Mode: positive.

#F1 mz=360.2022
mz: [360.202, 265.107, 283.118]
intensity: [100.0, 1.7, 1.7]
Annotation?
Ion formula C17H30NO7+; adduct and structure open. Likely class: Fatty Acyls. This scan alone may not settle the call. CE 15.
Assigned peaks: 265.107 = C14H17O5+ (C3H13NO2 lost) | 283.118 = C14H19O6+ (C3H11NO lost) | 360.202 = precursor

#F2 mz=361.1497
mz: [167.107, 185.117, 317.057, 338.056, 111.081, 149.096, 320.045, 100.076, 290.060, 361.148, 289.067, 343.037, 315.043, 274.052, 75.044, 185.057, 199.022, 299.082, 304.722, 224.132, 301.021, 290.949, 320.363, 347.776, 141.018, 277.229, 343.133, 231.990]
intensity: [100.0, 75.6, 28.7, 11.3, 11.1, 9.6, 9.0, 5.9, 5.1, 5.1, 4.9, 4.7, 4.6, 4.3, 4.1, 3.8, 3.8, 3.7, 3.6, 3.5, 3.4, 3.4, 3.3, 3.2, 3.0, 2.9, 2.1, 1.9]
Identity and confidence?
Likely formula C16H24O9 ([M+H]+, ion C16H25O9+). CE 15.
Assigned peaks: 75.044 = C3H7O2+ | 111.081 = C7H11O+ | 149.096 = C10H13O+ | 167.107 = C10H15O2+ | 185.117 = C10H17O3+ | 361.148 = precursor

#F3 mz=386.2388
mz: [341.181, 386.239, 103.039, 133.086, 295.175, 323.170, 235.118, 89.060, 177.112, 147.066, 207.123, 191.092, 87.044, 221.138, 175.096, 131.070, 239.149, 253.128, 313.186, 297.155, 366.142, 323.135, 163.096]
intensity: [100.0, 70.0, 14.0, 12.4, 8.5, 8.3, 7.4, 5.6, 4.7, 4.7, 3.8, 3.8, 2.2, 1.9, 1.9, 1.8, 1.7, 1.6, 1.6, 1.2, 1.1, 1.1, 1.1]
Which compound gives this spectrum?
Likely formula C16H32O9 ([M+NH4]+, ion C16H36NO9+). This scan alone may not settle the call. CE 15.
Structure candidates for C16H32O9 [M+NH4]+, most likely first: CCOC(=O)COCCOCCOCCOCCOCCOCCO 11% | other 89%
Assigned peaks: 89.060 = C4H9O2+ | 103.039 = C4H7O3+ | 133.086 = C6H13O3+ | 147.066 = C6H11O4+ | 177.112 = C8H17O4+ | 295.175 = C13H27O7+ (C3H9NO2 lost) | 323.170 = C14H27O8+ (C2H9NO lost) | 341.181 = C14H29O9+ (C2H7N lost) | 386.239 = precursor

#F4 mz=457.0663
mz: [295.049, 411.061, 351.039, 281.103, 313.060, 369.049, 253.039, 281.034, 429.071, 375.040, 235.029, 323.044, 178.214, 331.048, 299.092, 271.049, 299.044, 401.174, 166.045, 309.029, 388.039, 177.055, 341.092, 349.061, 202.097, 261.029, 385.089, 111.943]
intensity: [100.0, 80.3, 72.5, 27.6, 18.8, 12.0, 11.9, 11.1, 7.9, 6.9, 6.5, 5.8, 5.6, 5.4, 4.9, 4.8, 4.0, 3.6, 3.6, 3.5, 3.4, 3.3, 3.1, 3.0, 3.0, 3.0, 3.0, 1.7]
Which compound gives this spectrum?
Reads as metal adduct ion. CE 15.

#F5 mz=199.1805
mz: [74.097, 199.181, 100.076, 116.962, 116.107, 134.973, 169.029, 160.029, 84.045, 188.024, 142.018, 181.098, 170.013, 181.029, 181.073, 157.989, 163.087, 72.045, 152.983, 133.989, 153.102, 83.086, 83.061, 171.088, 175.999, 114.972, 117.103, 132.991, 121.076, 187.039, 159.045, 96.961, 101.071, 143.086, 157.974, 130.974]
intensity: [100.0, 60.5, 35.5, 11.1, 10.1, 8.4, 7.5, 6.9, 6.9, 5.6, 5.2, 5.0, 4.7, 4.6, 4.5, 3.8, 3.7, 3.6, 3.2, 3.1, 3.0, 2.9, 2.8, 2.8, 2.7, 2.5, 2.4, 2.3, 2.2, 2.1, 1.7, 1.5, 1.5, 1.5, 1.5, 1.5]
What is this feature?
Best ion formula, uncertain: C11H23N2O+. Likely class: Organic carbonic acids and derivatives. CE 20.
Structure candidates for C11H22N2O [M+H]+, most likely first: 3-cyclohexyl-1,1-diethylurea, CCN(CC)C(=O)NC1CCCCC1 13% | other 87%
Assigned peaks: 74.097 = C4H12N+ | 84.045 = C4H6NO+ | 100.076 = C5H10NO+ (C6H13N lost) | 116.107 = C6H14NO+ (C5H9N lost) | 199.181 = precursor

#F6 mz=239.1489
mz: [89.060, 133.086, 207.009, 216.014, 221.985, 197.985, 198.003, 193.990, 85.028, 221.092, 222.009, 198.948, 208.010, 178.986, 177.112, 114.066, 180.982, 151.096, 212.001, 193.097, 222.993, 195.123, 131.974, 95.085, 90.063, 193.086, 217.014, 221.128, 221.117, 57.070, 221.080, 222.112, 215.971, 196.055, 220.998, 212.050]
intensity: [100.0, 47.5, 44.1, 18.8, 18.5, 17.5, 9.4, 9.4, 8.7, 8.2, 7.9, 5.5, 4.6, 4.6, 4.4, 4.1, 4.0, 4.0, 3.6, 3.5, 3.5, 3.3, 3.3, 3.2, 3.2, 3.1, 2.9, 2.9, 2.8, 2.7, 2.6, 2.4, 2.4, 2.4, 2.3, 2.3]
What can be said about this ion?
Likely formula C10H22O6 ([M+H]+, ion C10H23O6+). CE 20.
Structure candidates for C10H22O6 [M+H]+, most likely first: pentaethylene glycol, OCCOCCOCCOCCOCCO 43% | other 57%
Assigned peaks: 85.028 = C4H5O2+ | 89.060 = C4H9O2+ | 133.086 = C6H13O3+ | 177.112 = C8H17O4+ (C2H6O2 lost)

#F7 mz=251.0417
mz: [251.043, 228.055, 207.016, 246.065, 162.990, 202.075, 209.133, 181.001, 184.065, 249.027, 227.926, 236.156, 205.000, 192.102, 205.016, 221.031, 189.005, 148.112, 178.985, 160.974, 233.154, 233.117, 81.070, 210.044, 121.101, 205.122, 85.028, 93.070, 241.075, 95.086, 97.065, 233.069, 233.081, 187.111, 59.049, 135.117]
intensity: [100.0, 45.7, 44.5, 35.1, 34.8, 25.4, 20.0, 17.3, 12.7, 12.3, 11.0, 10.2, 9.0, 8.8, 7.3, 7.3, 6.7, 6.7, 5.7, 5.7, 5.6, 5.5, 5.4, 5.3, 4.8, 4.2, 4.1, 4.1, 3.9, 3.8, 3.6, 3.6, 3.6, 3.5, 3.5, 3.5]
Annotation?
Losses from the precursor: CH2O to 221.031, C2H6O to 205.000. By mass alone: 97.065 C6H9O+, 85.028 C4H5O2+, 59.049 C3H7O+. CE 20.

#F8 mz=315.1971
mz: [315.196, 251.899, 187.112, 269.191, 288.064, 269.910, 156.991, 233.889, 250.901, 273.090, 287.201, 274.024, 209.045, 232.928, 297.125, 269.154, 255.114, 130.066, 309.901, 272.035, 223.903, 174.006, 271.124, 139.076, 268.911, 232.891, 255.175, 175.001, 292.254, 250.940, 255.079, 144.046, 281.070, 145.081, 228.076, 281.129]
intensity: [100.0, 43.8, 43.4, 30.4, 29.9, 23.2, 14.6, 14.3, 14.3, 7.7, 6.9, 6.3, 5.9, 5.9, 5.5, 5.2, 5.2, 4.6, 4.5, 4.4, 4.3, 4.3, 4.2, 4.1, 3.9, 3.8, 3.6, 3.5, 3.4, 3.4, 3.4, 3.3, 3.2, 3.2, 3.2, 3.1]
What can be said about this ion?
Ion formula C20H27O3+; adduct and structure open. CE 20.

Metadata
Study organism: Homo sapiens
Project: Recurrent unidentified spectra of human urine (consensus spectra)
